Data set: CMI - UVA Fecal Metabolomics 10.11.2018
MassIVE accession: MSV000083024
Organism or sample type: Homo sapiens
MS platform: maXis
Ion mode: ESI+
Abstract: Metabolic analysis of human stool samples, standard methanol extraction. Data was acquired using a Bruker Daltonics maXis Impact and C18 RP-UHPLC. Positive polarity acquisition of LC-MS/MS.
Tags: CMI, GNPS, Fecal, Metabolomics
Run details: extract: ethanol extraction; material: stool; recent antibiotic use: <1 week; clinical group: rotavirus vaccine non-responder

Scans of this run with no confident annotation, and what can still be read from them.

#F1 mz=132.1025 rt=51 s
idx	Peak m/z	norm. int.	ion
1	75.027	37
2	84.960	230
3	86.096	999	C5H12N+ (CH2O2 lost)
4	93.022	54
5	99.045	44
6	102.969	44
7	104.029	73
8	114.098	63
9	127.008	59
10	132.103	353	C6H14NO2+ precursor
-> C6H14NO2+; most likely C6H13NO2 as [M+H]+. No structure assigned. Likely class: Carboxylic acids and derivatives. A better scan would help confirm this. Confidence 0.92.
Ranked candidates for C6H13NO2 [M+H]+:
Leucine, CC(C)CC(N)C(=O)O (43%)
Isoleucine, CCC(C)C(N)C(=O)O (7%)
something else (50%)

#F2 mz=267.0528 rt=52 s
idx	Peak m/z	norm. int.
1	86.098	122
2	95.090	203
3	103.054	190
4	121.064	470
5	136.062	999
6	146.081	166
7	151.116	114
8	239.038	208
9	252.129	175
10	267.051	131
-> Low-mass fragments fit 136.062 C5H6N5+, 103.054 C8H7+. Often a marker: 136.062 (protonated adenine); isomers are possible. Formula: undetermined. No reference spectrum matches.

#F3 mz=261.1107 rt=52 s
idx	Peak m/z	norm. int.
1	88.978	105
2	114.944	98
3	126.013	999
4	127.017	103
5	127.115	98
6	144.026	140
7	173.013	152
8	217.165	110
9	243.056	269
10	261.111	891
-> Ion formula probably C13H18NaO4+. Another ion of the same compound would help confirm this. Some main peaks are unassigned, so the spectrum may be mixed.

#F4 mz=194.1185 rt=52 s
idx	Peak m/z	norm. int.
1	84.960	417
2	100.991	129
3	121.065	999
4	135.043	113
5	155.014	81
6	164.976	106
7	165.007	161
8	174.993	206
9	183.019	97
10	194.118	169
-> The ion is C11H16NO2+.

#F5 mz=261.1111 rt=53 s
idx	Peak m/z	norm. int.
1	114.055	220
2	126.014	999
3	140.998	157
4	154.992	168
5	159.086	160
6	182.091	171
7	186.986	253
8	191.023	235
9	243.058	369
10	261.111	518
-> Ion formula probably C13H18NaO4+. Another ion of the same compound would help confirm this. Some main peaks are unassigned, so the spectrum may be mixed.

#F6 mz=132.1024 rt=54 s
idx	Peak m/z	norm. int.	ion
1	84.955	116
2	85.064	121	C5H9O+ (CH5NO lost)
3	86.096	999	C5H12N+ (CH2O2 lost)
4	90.948	108
5	93.020	121
6	113.959	121
7	132.103	154	C6H14NO2+ precursor
-> C6H14NO2+; most likely C6H13NO2 as [M+H]+. No structure assigned. Likely class: Carboxylic acids and derivatives. A better scan would help confirm this. Confidence 0.92.
Ranked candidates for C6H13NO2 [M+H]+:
Leucine, CC(C)CC(N)C(=O)O (43%)
Isoleucine, CCC(C)C(N)C(=O)O (7%)
something else (50%)

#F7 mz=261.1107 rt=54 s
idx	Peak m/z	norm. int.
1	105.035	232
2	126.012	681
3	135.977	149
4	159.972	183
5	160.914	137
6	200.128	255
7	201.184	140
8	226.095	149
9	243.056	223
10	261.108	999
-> Formula: undetermined. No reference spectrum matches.

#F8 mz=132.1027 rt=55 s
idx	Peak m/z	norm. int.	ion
1	84.960	325
2	86.096	999	C5H12N+ (CH2O2 lost)
3	87.047	83
4	88.025	85
5	99.033	66
6	101.024	85
7	102.973	66
8	120.028	71
9	121.034	69
10	132.104	294	C6H14NO2+ precursor
-> C6H14NO2+; most likely C6H13NO2 as [M+H]+. No structure assigned. A better scan would help confirm this. Confidence 0.92.
Ranked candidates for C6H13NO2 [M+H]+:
Leucine, CC(C)CC(N)C(=O)O (16%)
Isoleucine, CCC(C)C(N)C(=O)O (4%)
something else (80%)

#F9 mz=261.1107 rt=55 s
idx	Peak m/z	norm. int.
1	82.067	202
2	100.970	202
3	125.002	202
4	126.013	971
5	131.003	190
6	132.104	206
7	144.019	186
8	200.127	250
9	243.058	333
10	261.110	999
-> Ion formula probably C13H18NaO4+. Another ion of the same compound would help confirm this. Some main peaks are unassigned, so the spectrum may be mixed.

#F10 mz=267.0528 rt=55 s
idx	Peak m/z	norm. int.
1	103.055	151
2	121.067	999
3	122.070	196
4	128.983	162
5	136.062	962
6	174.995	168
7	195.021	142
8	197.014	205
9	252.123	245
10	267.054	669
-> Low-mass fragments fit 136.062 C5H6N5+, 103.055 C8H7+. Often a marker: 136.062 (protonated adenine); isomers are possible. Formula: undetermined. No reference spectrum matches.

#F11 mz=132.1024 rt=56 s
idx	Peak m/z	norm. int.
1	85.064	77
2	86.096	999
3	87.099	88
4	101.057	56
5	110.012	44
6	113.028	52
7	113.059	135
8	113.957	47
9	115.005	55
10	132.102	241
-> The ion is C6H14NO2+.

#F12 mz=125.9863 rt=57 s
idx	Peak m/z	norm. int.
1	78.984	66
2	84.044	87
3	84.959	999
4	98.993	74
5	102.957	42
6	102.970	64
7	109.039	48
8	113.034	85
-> Likely calcium adduct ion: CaC3H4NO2+. Confidence 0.65.

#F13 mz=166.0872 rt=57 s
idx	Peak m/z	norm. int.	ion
1	84.959	202
2	85.064	81	C5H9O+ (C4H3NO lost)
3	89.055	45
4	102.969	64
5	112.853	44
6	113.062	67
7	120.082	999	C8H10N+ (CH2O2 lost)
8	121.088	205	C8H11N+•
9	148.976	71
10	166.090	253
-> The ion is C9H12NO2+. Confidence 1.00.
Ranked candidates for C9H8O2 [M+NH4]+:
Cinnamic acid, O=C(O)C=Cc1ccccc1 (26%)
something else (74%)

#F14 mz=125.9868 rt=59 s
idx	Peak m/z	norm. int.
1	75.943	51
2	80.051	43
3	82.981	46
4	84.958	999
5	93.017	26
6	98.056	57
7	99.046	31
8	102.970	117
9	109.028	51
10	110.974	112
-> Likely calcium adduct ion: CaC3H4NO2+. Confidence 0.65.

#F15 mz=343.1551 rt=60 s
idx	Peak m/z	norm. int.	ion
1	105.034	490	C7H5O+
2	129.104	68
3	149.139	54
4	163.042	60
5	163.075	999	C10H11O2+
6	164.080	175
7	249.964	58
8	256.003	58
9	275.156	94
10	332.210	56
-> [M+H]+ of C20H22O5; a weak lead is Di(propylene glycol) dibenzoate, CC(COCC(C)OC(=O)c1ccccc1)OC(=O)c1ccccc1 or something close to it. A better scan would help confirm this. Confidence 0.69.
Ranked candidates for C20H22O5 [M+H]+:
Di(propylene glycol) dibenzoate, CC(COCC(C)OC(=O)c1ccccc1)OC(=O)c1ccccc1 (40%)
3-(3-benzoyloxypropoxy)propyl benzoate, O=C(OCCCOCCCOC(=O)c1ccccc1)c1ccccc1 (7%)
2-(2-benzoyloxypropoxy)propyl benzoate, CC(COC(=O)c1ccccc1)OCC(C)OC(=O)c1ccccc1 (7%)
3-(2-benzoyloxypropoxy)propyl benzoate, CC(COCCCOC(=O)c1ccccc1)OC(=O)c1ccccc1 (3%)
something else (43%)

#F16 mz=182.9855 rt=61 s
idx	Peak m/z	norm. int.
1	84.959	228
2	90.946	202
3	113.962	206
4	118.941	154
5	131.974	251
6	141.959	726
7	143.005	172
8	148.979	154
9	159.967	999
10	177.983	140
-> Reads as inorganic or metal-containing ion. Confidence 0.65.

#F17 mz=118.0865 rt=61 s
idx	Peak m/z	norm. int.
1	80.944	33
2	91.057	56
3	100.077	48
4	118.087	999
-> The ion is C5H12NO2+.

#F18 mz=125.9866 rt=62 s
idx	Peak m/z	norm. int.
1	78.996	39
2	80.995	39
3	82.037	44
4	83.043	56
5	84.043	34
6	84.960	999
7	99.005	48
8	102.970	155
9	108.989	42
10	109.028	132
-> Likely calcium adduct ion: CaC3H4NO2+. Confidence 0.65.

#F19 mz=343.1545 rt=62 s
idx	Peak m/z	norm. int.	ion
1	84.084	63
2	91.053	61
3	105.033	696	C7H5O+
4	106.036	106
5	132.099	91
6	145.074	63
7	163.075	999	C10H11O2+
8	227.086	66	C18H11+
9	262.133	79
10	275.073	60
-> [M+H]+ of C20H22O5; probably Di(propylene glycol) dibenzoate, CC(COCC(C)OC(=O)c1ccccc1)OC(=O)c1ccccc1 or a near isomer. Confidence 0.73.
Ranked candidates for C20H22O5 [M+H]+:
Di(propylene glycol) dibenzoate, CC(COCC(C)OC(=O)c1ccccc1)OC(=O)c1ccccc1 (45%)
2-(2-benzoyloxypropoxy)propyl benzoate, CC(COC(=O)c1ccccc1)OCC(C)OC(=O)c1ccccc1 (23%)
3-(3-benzoyloxypropoxy)propyl benzoate, O=C(OCCCOCCCOC(=O)c1ccccc1)c1ccccc1 (9%)
3-(2-benzoyloxypropoxy)propyl benzoate, CC(COCCCOC(=O)c1ccccc1)OC(=O)c1ccccc1 (3%)
something else (20%)

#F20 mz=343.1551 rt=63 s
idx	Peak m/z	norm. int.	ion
1	101.060	94	C5H9O2+
2	105.033	356
3	110.979	89
4	118.919	87
5	120.868	75
6	163.075	999	C10H11O2+
7	171.003	85
8	198.114	83
9	243.071	109
10	268.969	89
-> Tentatively Di(propylene glycol) dibenzoate, CC(COCC(C)OC(=O)c1ccccc1)OC(=O)c1ccccc1 (C20H22O5, [M+H]+). Confidence 0.51.
Ranked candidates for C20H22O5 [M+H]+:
Di(propylene glycol) dibenzoate, CC(COCC(C)OC(=O)c1ccccc1)OC(=O)c1ccccc1 (51%)
3-(3-benzoyloxypropoxy)propyl benzoate, O=C(OCCCOCCCOC(=O)c1ccccc1)c1ccccc1 (8%)
2-(2-benzoyloxypropoxy)propyl benzoate, CC(COC(=O)c1ccccc1)OCC(C)OC(=O)c1ccccc1 (7%)
something else (34%)

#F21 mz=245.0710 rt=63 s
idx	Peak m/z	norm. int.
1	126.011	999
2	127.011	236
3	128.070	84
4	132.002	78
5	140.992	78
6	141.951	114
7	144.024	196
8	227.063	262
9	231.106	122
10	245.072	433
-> Candidate ion formulas, none certain: C16H9N2O+, score 0.23. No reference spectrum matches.

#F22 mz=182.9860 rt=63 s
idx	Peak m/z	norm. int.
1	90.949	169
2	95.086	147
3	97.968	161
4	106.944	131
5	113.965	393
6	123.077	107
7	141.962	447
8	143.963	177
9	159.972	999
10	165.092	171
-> Reads as inorganic or metal-containing ion. A better scan would help confirm this. Confidence 0.78.

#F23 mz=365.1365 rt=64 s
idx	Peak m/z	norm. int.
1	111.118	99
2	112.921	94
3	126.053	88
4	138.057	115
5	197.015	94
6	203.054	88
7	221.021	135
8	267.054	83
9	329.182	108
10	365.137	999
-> Low-mass fragments fit 111.118 C8H15+. Formula: undetermined. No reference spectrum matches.

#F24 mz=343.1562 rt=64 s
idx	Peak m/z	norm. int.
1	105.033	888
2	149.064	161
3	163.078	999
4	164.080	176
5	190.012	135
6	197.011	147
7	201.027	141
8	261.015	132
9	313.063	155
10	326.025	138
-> Ion formula probably C20H23O5+. Some main peaks are unassigned, so the spectrum may be mixed.

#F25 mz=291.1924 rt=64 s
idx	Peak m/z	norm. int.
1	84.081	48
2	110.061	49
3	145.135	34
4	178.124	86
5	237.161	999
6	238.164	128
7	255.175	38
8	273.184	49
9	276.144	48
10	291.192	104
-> Losses from the precursor: 3 H2O to 237.161. Candidate ion formulas, none certain: C13H27N2O5+, score 0.60. Top candidate: [M+H]+ of C13H26N2O5. If C13H27N2O5+: assigned ions: 237.161 C13H21N2O2+, 110.061 C6H8NO+, 84.081 C5H10N+. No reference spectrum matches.

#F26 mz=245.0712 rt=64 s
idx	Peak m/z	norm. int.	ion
1	85.962	122
2	99.001	130	C3H3N2S+
3	126.012	999	C4H4N3S+
4	130.984	148
5	144.025	143
6	186.059	148
7	198.034	140	C7H8N3O2S+ (CH5NO lost)
8	199.038	176
9	227.056	174
10	245.073	127	C8H13N4O3S+ precursor
-> Ion formula probably C8H13N4O3S+. Confidence 0.65.

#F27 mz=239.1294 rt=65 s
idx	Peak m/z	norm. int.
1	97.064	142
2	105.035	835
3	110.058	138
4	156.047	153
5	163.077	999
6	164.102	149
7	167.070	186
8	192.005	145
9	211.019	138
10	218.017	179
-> The ion is C13H19O4+. A better scan would help confirm this.

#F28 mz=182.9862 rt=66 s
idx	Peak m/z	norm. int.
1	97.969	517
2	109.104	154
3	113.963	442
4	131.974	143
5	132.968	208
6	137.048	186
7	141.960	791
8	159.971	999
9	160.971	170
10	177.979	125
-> Reads as inorganic or metal-containing ion. Confidence 0.65.

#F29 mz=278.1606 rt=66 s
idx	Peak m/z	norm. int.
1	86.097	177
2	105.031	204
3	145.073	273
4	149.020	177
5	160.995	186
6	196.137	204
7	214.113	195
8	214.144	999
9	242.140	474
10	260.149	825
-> The ion is C12H24NO6+.

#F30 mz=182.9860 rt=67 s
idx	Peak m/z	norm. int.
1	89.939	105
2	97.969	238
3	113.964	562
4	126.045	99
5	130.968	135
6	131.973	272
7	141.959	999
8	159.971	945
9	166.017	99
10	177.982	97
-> Reads as inorganic or metal-containing ion. Confidence 0.65.

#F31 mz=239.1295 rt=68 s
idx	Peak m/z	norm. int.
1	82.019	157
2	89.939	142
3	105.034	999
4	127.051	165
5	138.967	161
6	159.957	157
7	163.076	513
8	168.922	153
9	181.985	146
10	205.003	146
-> Ion formula probably C13H19O4+. A better scan would help confirm this. Some main peaks are unassigned, so the spectrum may be mixed.

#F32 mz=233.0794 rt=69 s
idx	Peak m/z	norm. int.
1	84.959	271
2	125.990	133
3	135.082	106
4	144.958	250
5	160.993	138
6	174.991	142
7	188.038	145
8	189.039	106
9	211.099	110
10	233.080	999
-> The ion is C11H14NaO4+. Another ion of the same compound would help confirm this. Some main peaks are unassigned, so the spectrum may be mixed.

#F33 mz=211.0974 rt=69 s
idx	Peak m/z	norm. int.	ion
1	84.960	38
2	105.033	500	C7H5O+ benzoyl
3	121.065	43	C8H9O+ (C3H6O3 lost)
4	124.042	43
5	127.001	41
6	148.953	57
7	149.061	999	C9H9O2+ (C2H6O2 lost)
8	150.061	102
9	186.933	50
10	211.098	66	C11H15O4+ precursor
-> [M+H]+ of C11H14O4, probably 2-(2-Hydroxyethoxy)ethyl benzoate, O=C(OCCOCCO)c1ccccc1. Likely class: Benzene and substituted derivatives. A better scan would help confirm this. Confidence 0.77.
Ranked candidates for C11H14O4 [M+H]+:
2-(2-Hydroxyethoxy)ethyl benzoate, O=C(OCCOCCO)c1ccccc1 (77%)
something else (23%)

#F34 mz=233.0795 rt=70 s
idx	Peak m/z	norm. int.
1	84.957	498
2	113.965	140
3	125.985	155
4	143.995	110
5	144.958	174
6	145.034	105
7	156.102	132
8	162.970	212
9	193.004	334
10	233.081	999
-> Low-mass fragments fit 156.102 C8H14NO2+. Formula: undetermined. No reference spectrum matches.
